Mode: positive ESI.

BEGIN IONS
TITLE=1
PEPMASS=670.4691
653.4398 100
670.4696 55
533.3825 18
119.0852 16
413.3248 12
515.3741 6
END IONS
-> Losses from the precursor: NH3 to 653.4398. Fragments: 653.4398 C40H61O7+, 533.3825 C32H53O6+, 413.3248 C24H45O5+, 119.0852 C9H11+. Ion C40H64NO7+, likely [M+NH4]+ of C40H60O7; structure open. RT 5.4 min.
Candidates for C40H60O7 [M+NH4]+, with the chance of each: CCCCCCCCCCCCCCCCCC(=O)OCC(O)C1OC(c2ccc(C)cc2)OC2COC(c3ccc(C)cc3)OC21, p=0.30 | CCCCCCCCCCCCCCCCCC(=O)OCC(O)C1OC(c2ccc(C)c(C)c2)OC2COC(c3ccccc3)OC21 (in silico), p=0.03 | CCCCCCCCCCCCCCCC(=O)OCC(O)C1OC(c2ccc(CC)cc2)OC2COC(c3ccc(CC)cc3)OC21 (in silico), p=0.03 | not listed, p=0.64

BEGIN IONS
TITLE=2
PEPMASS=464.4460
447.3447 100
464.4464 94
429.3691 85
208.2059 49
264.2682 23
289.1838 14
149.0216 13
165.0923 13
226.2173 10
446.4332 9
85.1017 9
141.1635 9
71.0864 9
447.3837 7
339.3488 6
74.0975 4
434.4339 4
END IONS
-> Composition C30H58NO2+; not identified further. Another ion of the same compound would help confirm this. Much of the strong signal is not assigned to this ion. RT 5.5 min.

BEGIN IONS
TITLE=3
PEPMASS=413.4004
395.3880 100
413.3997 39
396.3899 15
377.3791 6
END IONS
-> Losses from the precursor: H2O to 395.3880. Assigned ions: 395.3880 C26H51O2+, 377.3791 C26H49O+. Tentative composition C26H53O3+. RT 5.9 min.

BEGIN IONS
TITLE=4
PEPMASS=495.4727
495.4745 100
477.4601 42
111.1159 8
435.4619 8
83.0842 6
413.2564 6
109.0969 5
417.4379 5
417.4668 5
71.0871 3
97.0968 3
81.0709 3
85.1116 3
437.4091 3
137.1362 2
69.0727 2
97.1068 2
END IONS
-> Losses from the precursor: H2O to 477.4601. Fragments with one fitting formula: 111.1159 C8H15+, 83.0842 C6H11+. RT 6.0 min.

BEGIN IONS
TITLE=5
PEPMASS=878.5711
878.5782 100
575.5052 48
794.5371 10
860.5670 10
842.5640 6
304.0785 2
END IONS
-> Tentatively CCCCCC=CCC=CCCCCCCCC(=O)OC(COC(=O)CCCCCCCCCCCCCCC)COP(=O)(O)OCCNCC1(O)OCC(O)C(O)C1O or a related isomer (C45H84NO13P, [M+H]+). Class: Glycerophospholipids. RT 6.0 min.
Candidates for C45H84NO13P [M+H]+, with the chance of each: CCCCCC=CCC=CCCCCCCCC(=O)OC(COC(=O)CCCCCCCCCCCCCCC)COP(=O)(O)OCCNCC1(O)OCC(O)C(O)C1O, p=0.41 | CCCCCC=CCC=CCCCCCCCC(=O)OC(COC(=O)CCCCCCCCCCCCCCC)COP(=O)(O)OCCNC1OC(CO)C(O)C(O)C1O, p=0.03 | not listed, p=0.56

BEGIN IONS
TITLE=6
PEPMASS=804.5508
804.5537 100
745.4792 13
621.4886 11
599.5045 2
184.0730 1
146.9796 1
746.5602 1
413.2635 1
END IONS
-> Losses from the precursor: C3H9N to 745.4792. Ion C44H80NNaO8P+, likely [M+Na]+ of C44H80NO8P; structure open. Class: Glycerophospholipids. RT 6.1 min.

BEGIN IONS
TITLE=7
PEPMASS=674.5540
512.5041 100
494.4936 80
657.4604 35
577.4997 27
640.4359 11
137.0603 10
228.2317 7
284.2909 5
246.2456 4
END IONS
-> Fragment formulas: 577.4997 C33H69O7+, 512.5041 C32H66NO3+, 494.4936 C32H64NO2+, 228.2317 C14H30NO+, 137.0603 C8H9O2+. Tentatively the lipid HexCer 32:0;O2 (C38H75NO8, [M+H]+). RT 5.8 min.

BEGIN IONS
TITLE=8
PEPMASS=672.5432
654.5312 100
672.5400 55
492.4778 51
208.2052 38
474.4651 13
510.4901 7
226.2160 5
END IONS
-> Losses from the precursor: H2O to 654.5312, C6H12O6 to 492.4778. Probably HexCer 32:1;O2, C38H73NO8, as [M+H]+. RT 5.6 min.

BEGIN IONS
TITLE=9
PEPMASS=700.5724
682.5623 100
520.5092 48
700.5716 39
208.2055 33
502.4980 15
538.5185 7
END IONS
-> Losses from the precursor: H2O to 682.5623, C6H12O6 to 520.5092. Probably HexCer 34:1;O2, C40H77NO8, as [M+H]+. RT 6.3 min.

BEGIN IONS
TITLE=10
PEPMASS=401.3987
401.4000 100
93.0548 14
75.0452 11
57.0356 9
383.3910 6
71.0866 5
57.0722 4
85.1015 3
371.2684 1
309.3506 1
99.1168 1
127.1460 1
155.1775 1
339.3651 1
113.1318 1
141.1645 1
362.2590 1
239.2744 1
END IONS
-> Composition C25H53O3+; not identified further. Another ion of the same compound would help confirm this. RT 6.1 min.

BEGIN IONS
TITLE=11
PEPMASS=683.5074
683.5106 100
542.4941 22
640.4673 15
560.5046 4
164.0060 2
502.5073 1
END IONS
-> Tentatively the lipid PE-Cer 34:1;O2 (C36H73N2O6P, [M+Na]+). RT 6.1 min.

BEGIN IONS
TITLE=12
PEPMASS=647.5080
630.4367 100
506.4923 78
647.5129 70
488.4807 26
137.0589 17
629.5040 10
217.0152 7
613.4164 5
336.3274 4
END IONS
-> Tentative composition C35H72N2O6P+. A better scan would help confirm this. RT 5.8 min.

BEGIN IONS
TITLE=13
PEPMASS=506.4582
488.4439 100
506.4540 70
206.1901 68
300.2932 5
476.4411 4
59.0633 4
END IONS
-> Losses from the precursor: H2O to 488.4439. Tentatively the lipid Cer 32:3;O2 (C32H59NO3, [M+H]+). RT 5.5 min.

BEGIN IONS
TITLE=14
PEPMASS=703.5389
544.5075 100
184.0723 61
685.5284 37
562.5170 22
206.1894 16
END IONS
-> Losses from the precursor: H2O to 685.5284, C2H8NO4P to 562.5170. Main product ions: 685.5284 C38H74N2O6P+, 562.5170 C36H68NO3+, 544.5075 C36H66NO2+, 206.1894 C14H24N+, 184.0723 C5H15NO4P+. Tentative composition C38H76N2O7P+. Class: Organic phosphoric acids and derivatives. RT 6.2 min.

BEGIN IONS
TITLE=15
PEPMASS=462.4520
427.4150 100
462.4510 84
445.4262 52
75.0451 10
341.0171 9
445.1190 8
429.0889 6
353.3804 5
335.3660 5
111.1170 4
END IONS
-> Losses from the precursor: NH3 to 445.4262, H2O + NH3 to 427.4150. Ion C27H60NO4+, likely [M+NH4]+ of C27H56O4; structure open. RT 5.9 min.
Candidates for C27H56O4 [M+NH4]+, with the chance of each: CCCCCCCCCCCCCCCCCCCCCCC(O)COCC(O)CO (in silico), p=0.18 | not listed, p=0.82

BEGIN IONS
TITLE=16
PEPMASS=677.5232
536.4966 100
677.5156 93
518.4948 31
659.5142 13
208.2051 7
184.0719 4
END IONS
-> Losses from the precursor: H2O to 659.5142. Formula candidates: C36H74N2O7P+ 0.63. If right, neutral C36H73N2O7P, [M+H]+. RT 5.9 min.

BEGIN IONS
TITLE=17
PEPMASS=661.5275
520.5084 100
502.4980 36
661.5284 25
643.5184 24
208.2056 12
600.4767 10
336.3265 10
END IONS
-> Losses from the precursor: H2O to 643.5184, C2H8NO4P to 520.5084. Tentatively the lipid PE-Cer 34:1;O2 (C36H73N2O6P, [M+H]+). RT 6.1 min.

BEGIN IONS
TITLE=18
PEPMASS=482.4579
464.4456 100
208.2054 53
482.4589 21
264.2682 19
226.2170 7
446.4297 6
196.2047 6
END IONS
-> Losses from the precursor: H2O to 464.4456. Tentatively the lipid Cer 30:1;O2 (C30H59NO3, [M+H]+). RT 5.5 min.

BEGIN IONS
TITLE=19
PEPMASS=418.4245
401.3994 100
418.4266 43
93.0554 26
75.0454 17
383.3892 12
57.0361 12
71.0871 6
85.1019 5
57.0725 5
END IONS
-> Tentatively the lipid MG O-22:0 (C25H52O3, [M+NH4]+). RT 6.1 min.

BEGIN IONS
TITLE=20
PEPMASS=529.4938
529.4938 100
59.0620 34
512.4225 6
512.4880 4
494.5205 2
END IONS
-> Composition C31H65N2O4+; not identified further. Another ion of the same compound would help confirm this. RT 5.6 min.

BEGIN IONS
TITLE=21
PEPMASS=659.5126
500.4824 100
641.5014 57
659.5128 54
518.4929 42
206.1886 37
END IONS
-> Losses from the precursor: H2O to 641.5014, C2H8NO4P to 518.4929. Tentatively the lipid PE-Cer 34:2;O2 (C36H71N2O6P, [M+H]+). RT 5.9 min.

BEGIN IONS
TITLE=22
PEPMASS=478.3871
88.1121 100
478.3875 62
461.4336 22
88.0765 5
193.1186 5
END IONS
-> Fragments with one fitting formula: 88.1121 C5H14N+, 88.0765 C4H10NO+. Formula candidates: C29H52NO4+ 0.20. RT 6.0 min.

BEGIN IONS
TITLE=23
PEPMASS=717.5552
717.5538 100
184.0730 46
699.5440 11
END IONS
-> Losses from the precursor: H2O to 699.5440. Tentative composition C39H78N2O7P+. RT 5.6 min.

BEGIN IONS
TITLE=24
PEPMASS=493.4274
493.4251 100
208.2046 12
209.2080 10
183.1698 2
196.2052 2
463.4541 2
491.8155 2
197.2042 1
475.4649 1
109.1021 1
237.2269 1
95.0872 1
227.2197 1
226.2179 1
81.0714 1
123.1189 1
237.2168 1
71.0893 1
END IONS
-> Tentative composition C31H57O4+. RT 6.2 min.

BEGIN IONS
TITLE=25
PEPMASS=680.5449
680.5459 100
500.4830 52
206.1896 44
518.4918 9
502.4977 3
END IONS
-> Losses from the precursor: C6H10O5 to 518.4918, C6H12O6 to 500.4830. Main product ions: 518.4918 C34H64NO2+, 502.4977 C34H64NO+, 500.4830 C34H62NO+, 206.1896 C14H24N+. Probably HexCer 34:2;O2, C40H75NO8, as [M+H-H2O]+. RT 6.0 min.

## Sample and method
Organism: Aedes albopictus
Run details: time: 11 days post-oviposition; treatment: long day photoperiod (16h light:8h dark), non-diapause; material: eggs; method: QTOF positive mode
Title: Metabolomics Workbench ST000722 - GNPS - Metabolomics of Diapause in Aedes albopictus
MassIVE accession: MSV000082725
